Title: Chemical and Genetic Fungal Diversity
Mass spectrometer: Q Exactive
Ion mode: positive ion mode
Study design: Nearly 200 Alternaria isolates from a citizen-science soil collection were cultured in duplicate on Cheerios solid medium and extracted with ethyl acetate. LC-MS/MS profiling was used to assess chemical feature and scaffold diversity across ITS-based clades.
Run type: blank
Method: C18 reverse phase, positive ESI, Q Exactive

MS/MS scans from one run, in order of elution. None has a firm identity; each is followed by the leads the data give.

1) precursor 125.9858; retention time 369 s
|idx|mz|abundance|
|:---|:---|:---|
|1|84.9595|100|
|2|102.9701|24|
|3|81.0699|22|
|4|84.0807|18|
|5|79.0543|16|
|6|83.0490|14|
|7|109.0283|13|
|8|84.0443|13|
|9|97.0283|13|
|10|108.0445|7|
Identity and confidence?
Probably not a sample metabolite as such: calcium adduct ion, CaC3H4NO2+.

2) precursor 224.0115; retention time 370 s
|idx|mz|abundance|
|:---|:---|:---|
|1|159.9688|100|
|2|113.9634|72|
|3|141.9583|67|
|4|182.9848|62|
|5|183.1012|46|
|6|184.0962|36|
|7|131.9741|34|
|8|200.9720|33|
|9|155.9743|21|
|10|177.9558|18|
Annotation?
Probably not a sample metabolite as such: iron adduct ion, FeC7H10N3O2+.

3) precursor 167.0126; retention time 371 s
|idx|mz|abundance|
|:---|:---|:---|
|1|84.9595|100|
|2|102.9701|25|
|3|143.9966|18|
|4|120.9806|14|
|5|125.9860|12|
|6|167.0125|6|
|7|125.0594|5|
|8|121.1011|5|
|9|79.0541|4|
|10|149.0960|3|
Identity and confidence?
Likely inorganic or metal-containing ion.

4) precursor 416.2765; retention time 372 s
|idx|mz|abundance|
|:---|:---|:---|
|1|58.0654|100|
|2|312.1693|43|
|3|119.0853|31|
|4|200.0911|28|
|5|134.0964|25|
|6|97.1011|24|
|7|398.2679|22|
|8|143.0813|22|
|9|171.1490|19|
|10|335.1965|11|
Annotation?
Best ion formula, uncertain: C23H39NNaO4+. This ion alone may not settle the call.

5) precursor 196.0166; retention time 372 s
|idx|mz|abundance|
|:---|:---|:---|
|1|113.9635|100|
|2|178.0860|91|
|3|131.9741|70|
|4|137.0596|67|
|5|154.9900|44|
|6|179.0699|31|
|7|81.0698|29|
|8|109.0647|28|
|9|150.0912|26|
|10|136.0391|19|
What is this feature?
Unknown.

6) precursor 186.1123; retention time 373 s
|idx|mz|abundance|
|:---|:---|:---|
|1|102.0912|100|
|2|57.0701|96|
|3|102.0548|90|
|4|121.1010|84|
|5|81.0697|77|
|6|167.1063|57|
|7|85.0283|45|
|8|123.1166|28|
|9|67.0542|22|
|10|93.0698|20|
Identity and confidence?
Precursor loses C5H7NO3 to 57.0701. Assigned ions: 102.0912 C5H12NO+, 102.0548 C4H8NO2+, 57.0701 C4H9+. Likely formula C9H15NO3 ([M+H]+, ion C9H16NO3+).
Chance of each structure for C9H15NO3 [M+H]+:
- CC(=O)CC(=O)NC(=O)CC(C)C (in silico), p=0.07
- 2-methyl-N-(3-oxobutanoyl)butanamide, CCC(C)C(=O)NC(=O)CC(C)=O, p=0.06
- N-(3-oxobutanoyl)pentanamide, CCCCC(=O)NC(=O)CC(C)=O, p=0.04
- something else, p=0.83

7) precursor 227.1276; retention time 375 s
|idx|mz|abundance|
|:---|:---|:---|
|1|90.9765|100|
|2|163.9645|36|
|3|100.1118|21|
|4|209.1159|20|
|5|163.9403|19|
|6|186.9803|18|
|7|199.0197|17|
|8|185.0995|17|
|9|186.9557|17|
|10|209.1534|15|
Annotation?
The ion is C12H19O4+. A better scan would help confirm this. Some main peaks are unassigned, so the spectrum may be mixed.

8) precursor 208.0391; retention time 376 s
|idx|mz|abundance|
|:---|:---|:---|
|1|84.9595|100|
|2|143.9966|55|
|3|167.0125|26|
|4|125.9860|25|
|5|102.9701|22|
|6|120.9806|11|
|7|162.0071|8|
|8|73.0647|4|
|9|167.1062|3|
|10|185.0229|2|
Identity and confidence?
Probably not a sample metabolite as such: calcium adduct ion, CaC7H10N3O2+. A better scan would help confirm this.

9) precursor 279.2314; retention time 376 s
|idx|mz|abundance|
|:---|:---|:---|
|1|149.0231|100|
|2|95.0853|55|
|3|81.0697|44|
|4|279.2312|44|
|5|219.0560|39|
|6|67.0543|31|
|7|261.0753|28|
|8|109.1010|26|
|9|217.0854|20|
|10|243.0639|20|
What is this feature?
Fragment formulas: 109.1010 C8H13+, 95.0853 C7H11+, 81.0697 C6H9+, 67.0543 C5H7+. The ion is C18H31O2+. May be an in-source fragment.

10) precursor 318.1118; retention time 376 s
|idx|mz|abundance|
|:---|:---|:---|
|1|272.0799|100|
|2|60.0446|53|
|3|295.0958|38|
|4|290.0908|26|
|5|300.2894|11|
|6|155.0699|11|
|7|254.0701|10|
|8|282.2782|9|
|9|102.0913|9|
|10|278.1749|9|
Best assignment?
Low-mass fragments fit 155.0699 C8H11O3+, 102.0913 C5H12NO+, 60.0446 C2H6NO+.

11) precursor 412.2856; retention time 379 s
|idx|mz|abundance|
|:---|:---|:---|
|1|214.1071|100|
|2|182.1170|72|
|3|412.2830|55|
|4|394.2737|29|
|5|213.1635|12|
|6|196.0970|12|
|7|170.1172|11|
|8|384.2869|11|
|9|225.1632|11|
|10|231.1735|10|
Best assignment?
The ion is C26H38NO3+. Likely class: Prenol lipids.

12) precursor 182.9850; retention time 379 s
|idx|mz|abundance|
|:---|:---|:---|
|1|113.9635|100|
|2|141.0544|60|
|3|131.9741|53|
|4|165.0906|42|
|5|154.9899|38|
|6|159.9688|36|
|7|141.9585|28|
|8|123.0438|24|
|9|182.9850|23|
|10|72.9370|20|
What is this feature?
Probably not a sample metabolite as such: iron adduct ion, FeC5H7N2O2+.

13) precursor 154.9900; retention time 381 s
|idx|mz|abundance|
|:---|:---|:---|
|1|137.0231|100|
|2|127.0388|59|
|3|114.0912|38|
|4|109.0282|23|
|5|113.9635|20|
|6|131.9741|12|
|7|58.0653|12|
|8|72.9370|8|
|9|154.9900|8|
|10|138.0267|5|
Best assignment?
Probably not a sample metabolite as such: iron adduct ion, FeC4H7N2O+. A better scan would help confirm this.

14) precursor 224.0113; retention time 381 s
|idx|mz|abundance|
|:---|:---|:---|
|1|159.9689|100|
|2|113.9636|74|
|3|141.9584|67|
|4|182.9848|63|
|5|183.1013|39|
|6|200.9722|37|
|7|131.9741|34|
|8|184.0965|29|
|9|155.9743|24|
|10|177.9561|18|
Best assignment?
Probably not a sample metabolite as such: iron adduct ion, FeC7H10N3O2+.

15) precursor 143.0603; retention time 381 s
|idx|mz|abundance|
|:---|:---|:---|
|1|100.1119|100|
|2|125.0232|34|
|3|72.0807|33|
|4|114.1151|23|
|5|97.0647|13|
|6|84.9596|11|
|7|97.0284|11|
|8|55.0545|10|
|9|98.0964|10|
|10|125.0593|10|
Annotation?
No annotation.

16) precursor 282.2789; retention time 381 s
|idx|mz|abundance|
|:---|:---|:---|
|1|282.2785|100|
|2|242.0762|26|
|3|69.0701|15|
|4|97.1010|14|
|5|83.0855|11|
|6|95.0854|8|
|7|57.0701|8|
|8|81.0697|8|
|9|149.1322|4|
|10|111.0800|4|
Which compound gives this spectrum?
The ion is C18H36NO+. Likely class: Fatty Acyls.

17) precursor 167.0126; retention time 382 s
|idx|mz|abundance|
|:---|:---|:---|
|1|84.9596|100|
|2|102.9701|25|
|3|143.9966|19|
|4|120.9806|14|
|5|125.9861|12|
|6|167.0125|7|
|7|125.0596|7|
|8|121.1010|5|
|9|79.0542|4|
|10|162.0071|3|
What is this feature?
Likely inorganic or metal-containing ion.

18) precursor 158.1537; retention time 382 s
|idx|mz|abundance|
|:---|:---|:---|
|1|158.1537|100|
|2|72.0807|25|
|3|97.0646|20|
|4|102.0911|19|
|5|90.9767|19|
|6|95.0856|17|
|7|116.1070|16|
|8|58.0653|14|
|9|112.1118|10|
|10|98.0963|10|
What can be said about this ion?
Precursor loses C3H6 to 116.1070, C2H6O to 112.1118, C4H8 to 102.0911. Fragments: 116.1070 C6H14NO+, 112.1118 C7H14N+, 102.0911 C5H12NO+, 95.0856 C7H11+, 72.0807 C4H10N+, 58.0653 C3H8N+. Likely formula C9H19NO ([M+H]+, ion C9H20NO+).

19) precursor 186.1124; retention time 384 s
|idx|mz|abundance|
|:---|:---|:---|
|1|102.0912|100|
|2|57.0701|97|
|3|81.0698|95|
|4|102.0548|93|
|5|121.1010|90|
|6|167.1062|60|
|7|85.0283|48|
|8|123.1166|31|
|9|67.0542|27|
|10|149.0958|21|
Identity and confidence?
Precursor loses C5H7NO3 to 57.0701. Peaks explained: 102.0912 C5H12NO+, 102.0548 C4H8NO2+, 85.0283 C4H5O2+, 81.0698 C6H9+, 67.0542 C5H7+, 57.0701 C4H9+. Likely formula C9H15NO3 ([M+H]+, ion C9H16NO3+).
Chance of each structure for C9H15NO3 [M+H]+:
- CC(=O)CC(=O)NC(=O)CC(C)C (in silico), p=0.07
- 2-methyl-N-(3-oxobutanoyl)butanamide, CCC(C)C(=O)NC(=O)CC(C)=O, p=0.06
- N-(3-oxobutanoyl)pentanamide, CCCCC(=O)NC(=O)CC(C)=O, p=0.04
- something else, p=0.83

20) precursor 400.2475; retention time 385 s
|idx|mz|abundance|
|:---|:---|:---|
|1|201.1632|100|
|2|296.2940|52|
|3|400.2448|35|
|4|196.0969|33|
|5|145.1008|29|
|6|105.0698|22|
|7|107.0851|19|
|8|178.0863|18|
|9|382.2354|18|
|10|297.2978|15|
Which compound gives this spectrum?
[M+H]+ of C24H33NO4, probably Altersetin, CC=CC=CC1C=CC2CC(C)CCC2C1(C)C(O)=C1C(=O)NC(C(C)O)C1=O. Likely class: Pyrrolines.
Chance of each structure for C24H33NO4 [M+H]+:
- Altersetin, CC=CC=CC1C=CC2CC(C)CCC2C1(C)C(O)=C1C(=O)NC(C(C)O)C1=O, p=0.79
- CC=CC=CC1C=CC2CC(C)CCC2C1(C)C(O)=C1C(=O)C(CO)N(C)C1=O, p=0.10
- something else, p=0.11

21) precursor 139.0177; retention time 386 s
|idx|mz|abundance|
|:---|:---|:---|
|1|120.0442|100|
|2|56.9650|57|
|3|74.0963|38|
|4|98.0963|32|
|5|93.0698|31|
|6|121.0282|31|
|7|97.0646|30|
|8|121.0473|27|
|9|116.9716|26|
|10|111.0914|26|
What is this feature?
Probably not a sample metabolite as such: calcium adduct ion, CaC4H7N2O+. A better scan would help confirm this.

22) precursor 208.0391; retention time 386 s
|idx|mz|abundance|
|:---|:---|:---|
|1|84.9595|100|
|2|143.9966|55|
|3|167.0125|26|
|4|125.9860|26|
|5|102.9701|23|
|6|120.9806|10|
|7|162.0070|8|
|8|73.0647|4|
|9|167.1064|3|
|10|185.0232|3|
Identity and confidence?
Probably not a sample metabolite as such: calcium adduct ion, CaC7H10N3O2+. A better scan would help confirm this.

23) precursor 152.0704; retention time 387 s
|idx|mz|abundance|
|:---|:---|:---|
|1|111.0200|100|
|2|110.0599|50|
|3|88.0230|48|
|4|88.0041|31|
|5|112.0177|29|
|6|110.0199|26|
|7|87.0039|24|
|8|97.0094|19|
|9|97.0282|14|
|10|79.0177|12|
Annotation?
Precursor loses C2H2O to 110.0599. Peaks explained: 110.0599 C6H8NO+, 97.0282 C5H5O2+, 79.0177 C5H3O+. Likely formula C8H9NO2 ([M+H]+, ion C8H10NO2+). Some main peaks are unassigned, so the spectrum may be mixed.

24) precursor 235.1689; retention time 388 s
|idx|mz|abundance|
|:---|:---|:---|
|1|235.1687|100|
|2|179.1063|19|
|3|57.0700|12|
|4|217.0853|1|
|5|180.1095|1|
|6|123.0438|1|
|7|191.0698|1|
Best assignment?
Precursor loses C4H8 to 179.1063. Fragment formulas: 179.1063 C11H15O2+, 57.0700 C4H9+. [M+H]+ of C15H22O2, probably 3,5-Ditert-butyl-4-hydroxybenzaldehyde, CC(C)(C)c1cc(C=O)cc(C(C)(C)C)c1O.
Chance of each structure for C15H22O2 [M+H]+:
- 3,5-Ditert-butyl-4-hydroxybenzaldehyde, CC(C)(C)c1cc(C=O)cc(C(C)(C)C)c1O, p=0.88
- 3,5-Di-tert-butylsalicylaldehyde, CC(C)(C)c1cc(C=O)c(O)c(C(C)(C)C)c1, p=0.06
- something else, p=0.06

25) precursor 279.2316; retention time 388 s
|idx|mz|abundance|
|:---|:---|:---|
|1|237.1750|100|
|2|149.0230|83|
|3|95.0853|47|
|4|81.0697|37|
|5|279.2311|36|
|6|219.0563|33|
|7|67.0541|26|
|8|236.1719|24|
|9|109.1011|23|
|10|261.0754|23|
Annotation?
Fragment formulas: 109.1011 C8H13+, 95.0853 C7H11+, 81.0697 C6H9+, 67.0541 C5H7+. The ion is C18H31O2+. May be an in-source fragment.

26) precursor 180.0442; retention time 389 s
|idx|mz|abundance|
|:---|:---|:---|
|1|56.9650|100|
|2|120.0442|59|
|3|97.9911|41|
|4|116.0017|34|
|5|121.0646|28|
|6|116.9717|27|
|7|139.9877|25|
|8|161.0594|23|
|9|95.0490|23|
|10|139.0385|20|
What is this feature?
No annotation.

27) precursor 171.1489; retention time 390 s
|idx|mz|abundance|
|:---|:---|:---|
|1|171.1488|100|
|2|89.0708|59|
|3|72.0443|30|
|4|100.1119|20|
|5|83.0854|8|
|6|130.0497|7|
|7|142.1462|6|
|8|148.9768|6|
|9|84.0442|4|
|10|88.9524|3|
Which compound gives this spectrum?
Tentatively 3-Cyclohexyl-1,1-dimethylurea, CN(C)C(=O)NC1CCCCC1 (C9H18N2O, [M+H]+).
Chance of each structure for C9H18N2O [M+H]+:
- 3-Cyclohexyl-1,1-dimethylurea, CN(C)C(=O)NC1CCCCC1, p=0.63
- something else, p=0.37

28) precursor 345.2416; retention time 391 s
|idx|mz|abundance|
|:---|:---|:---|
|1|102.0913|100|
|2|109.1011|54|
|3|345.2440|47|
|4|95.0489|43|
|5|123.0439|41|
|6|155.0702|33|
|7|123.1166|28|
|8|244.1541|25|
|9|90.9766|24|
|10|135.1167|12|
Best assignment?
Fragments: 155.0702 C8H11O3+, 135.1167 C10H15+, 123.1166 C9H15+, 123.0439 C7H7O2+, 109.1011 C8H13+, 95.0489 C6H7O+. The ion is C22H33O3+. Likely class: Prenol lipids.

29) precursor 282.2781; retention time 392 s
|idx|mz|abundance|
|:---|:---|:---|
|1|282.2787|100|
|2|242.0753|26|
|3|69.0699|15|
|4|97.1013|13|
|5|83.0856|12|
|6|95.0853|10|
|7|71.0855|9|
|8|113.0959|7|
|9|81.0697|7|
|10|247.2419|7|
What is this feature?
Precursor loses H2O + NH3 to 247.2419. The ion is C18H36NO+. Likely class: Fatty Acyls.

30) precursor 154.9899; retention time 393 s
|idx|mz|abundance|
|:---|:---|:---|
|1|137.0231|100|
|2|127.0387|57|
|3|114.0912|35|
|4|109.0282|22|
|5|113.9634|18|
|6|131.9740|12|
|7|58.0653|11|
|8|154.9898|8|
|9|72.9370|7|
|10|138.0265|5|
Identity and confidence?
Probably not a sample metabolite as such: iron adduct ion, FeC4H7N2O+. A better scan would help confirm this.
